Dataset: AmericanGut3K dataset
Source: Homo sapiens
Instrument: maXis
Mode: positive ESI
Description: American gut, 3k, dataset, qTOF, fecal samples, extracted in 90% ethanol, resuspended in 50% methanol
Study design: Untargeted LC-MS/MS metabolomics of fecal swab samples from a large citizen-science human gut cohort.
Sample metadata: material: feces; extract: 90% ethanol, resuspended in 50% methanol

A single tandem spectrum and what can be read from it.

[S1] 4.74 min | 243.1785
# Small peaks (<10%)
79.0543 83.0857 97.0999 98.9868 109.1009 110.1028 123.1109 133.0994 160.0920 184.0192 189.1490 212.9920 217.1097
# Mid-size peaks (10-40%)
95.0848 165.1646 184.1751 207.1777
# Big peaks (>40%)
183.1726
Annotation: Small ions: 109.1009 C8H13+, 83.0857 C6H11+. Formula: undetermined. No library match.
